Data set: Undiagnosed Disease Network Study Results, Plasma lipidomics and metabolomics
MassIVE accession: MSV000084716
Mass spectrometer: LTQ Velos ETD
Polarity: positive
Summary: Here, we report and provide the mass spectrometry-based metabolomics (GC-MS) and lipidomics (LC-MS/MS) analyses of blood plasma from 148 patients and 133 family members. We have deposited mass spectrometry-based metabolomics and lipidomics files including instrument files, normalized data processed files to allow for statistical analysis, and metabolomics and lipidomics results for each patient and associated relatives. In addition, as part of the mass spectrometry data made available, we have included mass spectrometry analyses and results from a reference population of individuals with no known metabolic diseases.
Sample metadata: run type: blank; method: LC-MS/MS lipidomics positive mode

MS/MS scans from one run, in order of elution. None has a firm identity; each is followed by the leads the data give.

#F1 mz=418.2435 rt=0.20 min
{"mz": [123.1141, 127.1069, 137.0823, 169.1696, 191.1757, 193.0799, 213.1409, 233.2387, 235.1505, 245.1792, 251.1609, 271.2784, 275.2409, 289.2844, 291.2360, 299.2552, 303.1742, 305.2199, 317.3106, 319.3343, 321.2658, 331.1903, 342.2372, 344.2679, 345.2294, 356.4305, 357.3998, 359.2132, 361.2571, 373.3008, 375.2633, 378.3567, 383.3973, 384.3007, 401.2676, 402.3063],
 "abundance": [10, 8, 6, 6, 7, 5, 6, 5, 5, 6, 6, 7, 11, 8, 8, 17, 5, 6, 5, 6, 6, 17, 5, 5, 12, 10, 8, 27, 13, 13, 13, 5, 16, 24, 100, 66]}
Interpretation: Fragments with one fitting formula: 169.1696 C10H21N2+, 137.0823 C6H9N4+.

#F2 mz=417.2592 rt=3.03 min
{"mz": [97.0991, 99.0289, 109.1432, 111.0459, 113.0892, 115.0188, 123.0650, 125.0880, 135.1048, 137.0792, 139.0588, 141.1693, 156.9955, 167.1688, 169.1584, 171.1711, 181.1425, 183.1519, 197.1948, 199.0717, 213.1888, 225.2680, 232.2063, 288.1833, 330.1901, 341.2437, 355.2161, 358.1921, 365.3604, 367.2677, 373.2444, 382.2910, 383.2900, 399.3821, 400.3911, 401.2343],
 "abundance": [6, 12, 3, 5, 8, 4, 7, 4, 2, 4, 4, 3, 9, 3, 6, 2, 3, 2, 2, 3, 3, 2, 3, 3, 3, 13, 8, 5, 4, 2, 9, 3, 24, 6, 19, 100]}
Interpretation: Fragments with one fitting formula: 169.1584 C11H21O+, 123.0650 C4H11O4+.

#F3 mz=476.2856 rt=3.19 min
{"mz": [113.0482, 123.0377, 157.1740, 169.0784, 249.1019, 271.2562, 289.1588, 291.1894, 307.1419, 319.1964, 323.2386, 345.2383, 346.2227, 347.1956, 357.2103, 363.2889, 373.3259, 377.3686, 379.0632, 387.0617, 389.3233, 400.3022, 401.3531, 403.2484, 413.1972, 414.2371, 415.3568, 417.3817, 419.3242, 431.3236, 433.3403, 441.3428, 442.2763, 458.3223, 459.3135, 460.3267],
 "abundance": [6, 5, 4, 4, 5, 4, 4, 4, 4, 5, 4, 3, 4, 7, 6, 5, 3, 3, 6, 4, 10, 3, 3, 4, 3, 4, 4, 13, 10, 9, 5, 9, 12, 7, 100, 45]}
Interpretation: Best ion formula, uncertain: C23H42NO9+. A better scan would help confirm this. Much of the strong signal is not assigned to this ion.

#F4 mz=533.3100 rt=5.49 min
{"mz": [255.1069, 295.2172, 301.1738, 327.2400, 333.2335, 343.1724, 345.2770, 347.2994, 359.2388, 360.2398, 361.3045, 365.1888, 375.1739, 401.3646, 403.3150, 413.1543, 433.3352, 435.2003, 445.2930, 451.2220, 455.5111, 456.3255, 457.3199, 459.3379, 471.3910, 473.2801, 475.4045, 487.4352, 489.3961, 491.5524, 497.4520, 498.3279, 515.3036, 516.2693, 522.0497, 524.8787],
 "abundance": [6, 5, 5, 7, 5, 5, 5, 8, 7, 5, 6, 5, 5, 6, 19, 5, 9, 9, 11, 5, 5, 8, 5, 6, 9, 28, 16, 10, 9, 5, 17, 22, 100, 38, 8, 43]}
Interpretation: Best ion formula, uncertain: C30H45O8+.

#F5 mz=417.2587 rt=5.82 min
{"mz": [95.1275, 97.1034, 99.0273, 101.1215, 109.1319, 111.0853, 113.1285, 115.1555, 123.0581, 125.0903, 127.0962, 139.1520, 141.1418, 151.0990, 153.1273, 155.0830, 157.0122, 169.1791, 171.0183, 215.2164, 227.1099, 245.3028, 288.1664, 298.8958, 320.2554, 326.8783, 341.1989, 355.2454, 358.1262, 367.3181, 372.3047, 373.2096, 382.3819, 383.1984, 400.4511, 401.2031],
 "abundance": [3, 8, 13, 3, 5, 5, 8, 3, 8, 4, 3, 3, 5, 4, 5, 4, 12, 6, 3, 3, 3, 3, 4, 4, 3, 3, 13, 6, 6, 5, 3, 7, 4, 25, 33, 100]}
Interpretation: Best ion formula, uncertain: C20H37N2O7+. Another ion of the same compound would help confirm this. Much of the strong signal is not assigned to this ion.

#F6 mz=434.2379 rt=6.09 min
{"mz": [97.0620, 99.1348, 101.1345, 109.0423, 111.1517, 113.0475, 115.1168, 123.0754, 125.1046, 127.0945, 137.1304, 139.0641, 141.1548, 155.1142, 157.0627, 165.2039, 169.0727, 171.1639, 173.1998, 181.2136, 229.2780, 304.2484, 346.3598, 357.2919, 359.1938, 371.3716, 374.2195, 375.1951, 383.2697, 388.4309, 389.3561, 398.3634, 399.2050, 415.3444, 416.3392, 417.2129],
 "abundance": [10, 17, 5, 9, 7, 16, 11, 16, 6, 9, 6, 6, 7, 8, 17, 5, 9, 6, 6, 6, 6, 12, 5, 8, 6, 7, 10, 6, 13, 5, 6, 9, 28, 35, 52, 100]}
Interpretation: Best ion formula, uncertain: C20H36NO9+. A better scan would help confirm this.

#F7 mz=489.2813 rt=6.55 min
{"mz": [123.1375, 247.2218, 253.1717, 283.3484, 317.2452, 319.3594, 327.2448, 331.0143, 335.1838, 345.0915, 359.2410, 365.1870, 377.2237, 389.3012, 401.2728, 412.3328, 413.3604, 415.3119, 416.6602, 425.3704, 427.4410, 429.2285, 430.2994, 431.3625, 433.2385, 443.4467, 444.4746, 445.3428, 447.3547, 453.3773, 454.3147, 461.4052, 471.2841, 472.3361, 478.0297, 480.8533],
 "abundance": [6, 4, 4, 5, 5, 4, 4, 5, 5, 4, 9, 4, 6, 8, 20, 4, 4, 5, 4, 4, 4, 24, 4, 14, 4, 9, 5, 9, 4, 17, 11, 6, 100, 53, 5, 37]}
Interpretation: Best ion formula, uncertain: C26H42NaO7+. A better scan would help confirm this.

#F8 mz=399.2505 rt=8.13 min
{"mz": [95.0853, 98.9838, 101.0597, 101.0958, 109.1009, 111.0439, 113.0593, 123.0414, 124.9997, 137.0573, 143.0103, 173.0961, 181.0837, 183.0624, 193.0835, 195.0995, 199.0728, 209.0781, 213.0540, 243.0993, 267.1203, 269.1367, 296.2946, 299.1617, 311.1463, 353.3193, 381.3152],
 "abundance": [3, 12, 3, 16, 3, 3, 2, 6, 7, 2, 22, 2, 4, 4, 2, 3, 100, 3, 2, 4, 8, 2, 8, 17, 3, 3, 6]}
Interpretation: Likely Tri(butoxyethyl)phosphate, CCCCOCCOP(=O)(OCCOCCCC)OCCOCCCC (C18H39O7P, [M+H]+). Estimated probability 0.89.
Chance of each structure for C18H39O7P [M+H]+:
- Tri(butoxyethyl)phosphate, CCCCOCCOP(=O)(OCCOCCCC)OCCOCCCC, p=0.89
- none of these, p=0.11
Peak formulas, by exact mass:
- 98.9838 = H4O4P+
- 101.0958 = C6H13O+ (piece *CCOCCCC)
- 124.9997 = C2H6O4P+
- 143.0103 = C2H8O5P+
- 199.0728 = C6H16O5P+
- 243.0993 = C8H20O6P+
- 299.1617 = C12H28O6P+ (piece *OP(=O)(OCCOCCCC)OCCOCCCC)

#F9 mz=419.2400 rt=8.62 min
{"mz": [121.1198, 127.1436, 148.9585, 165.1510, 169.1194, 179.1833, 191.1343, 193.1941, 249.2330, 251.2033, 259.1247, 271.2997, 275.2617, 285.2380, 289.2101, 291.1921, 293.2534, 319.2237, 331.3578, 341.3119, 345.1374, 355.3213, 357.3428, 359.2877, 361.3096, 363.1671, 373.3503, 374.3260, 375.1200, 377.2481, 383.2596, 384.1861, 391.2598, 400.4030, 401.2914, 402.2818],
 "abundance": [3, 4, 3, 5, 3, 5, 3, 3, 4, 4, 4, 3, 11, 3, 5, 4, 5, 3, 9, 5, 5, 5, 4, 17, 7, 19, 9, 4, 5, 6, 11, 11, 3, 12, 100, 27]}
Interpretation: Best ion formula, uncertain: C22H36NaO6+. A better scan would help confirm this.

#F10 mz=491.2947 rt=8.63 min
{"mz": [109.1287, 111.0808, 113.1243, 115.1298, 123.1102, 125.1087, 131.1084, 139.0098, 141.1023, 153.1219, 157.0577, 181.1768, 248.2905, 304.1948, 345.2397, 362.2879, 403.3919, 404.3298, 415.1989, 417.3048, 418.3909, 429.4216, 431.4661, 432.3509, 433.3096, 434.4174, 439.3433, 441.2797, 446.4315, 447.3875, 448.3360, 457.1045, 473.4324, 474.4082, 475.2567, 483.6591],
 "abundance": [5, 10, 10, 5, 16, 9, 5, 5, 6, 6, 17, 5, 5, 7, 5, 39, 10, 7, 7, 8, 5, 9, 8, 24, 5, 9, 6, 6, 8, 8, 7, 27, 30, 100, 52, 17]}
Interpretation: Fragments with one fitting formula: 141.1023 C7H13N2O+, 111.0808 C7H11O+.

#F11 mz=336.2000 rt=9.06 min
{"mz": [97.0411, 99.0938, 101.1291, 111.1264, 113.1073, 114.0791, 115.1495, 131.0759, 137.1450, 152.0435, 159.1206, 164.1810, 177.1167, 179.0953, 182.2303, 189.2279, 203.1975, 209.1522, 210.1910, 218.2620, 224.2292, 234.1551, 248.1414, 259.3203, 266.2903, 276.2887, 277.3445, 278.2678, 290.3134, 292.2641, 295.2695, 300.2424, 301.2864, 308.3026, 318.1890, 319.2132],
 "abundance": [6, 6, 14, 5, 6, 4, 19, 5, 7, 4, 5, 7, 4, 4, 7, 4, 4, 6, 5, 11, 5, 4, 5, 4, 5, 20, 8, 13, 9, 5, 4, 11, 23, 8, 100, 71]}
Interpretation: Mass differences fit H2O to 318.1890. Fragments with one fitting formula: 113.1073 C6H13N2+.

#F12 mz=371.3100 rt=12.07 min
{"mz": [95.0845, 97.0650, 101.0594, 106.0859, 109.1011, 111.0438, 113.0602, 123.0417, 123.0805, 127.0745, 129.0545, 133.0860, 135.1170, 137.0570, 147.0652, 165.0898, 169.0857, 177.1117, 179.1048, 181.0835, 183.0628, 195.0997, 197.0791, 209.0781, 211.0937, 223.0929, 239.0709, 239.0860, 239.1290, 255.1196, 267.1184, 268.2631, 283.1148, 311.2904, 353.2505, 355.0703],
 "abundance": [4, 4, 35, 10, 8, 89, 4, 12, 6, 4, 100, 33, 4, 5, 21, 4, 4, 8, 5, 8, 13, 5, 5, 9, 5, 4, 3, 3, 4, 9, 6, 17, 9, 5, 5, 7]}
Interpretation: Fragments with one fitting formula: 147.0652 C6H11O4+, 133.0860 C6H13O3+, 129.0545 C6H9O3+, 123.0805 C8H11O+, 111.0438 C6H7O2+, 109.1011 C8H13+, 106.0859 C4H12NO2+, 101.0594 C5H9O2+. Often a marker: 133.0860 (polyethylene glycol unit); isomers are possible.

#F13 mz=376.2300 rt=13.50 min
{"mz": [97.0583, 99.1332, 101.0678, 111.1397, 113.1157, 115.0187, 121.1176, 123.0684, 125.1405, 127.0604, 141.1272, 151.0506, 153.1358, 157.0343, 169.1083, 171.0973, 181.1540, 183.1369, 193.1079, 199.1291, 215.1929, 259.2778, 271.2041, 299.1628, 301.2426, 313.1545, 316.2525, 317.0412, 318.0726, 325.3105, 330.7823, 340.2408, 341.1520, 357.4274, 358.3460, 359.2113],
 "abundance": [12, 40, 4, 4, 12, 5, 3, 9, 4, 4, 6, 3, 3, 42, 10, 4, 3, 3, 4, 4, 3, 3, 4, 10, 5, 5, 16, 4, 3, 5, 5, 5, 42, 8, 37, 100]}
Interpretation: Fragments with one fitting formula: 169.1083 C7H13N4O+, 141.1272 C9H17O+.

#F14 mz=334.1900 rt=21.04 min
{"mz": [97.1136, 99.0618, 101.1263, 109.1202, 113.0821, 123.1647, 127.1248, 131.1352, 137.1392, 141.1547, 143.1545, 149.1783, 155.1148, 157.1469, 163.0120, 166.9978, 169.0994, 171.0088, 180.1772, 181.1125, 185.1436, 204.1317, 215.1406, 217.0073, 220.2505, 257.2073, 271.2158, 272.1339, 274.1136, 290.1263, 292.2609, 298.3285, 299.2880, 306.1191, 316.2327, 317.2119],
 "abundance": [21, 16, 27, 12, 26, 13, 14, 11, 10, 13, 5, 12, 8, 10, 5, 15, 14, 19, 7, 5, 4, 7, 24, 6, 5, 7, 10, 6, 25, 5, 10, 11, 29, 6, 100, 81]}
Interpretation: Fragments with one fitting formula: 143.1545 C8H19N2+, 113.0821 C4H9N4+.

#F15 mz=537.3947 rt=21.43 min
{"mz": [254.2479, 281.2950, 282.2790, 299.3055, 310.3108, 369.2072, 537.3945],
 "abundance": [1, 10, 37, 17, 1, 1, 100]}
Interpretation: Best ion formula, uncertain: C35H53O4+. A better scan would help confirm this.

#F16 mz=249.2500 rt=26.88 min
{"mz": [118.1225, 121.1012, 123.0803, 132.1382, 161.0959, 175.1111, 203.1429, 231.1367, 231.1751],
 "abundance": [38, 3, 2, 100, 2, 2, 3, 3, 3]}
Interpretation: Not annotated.
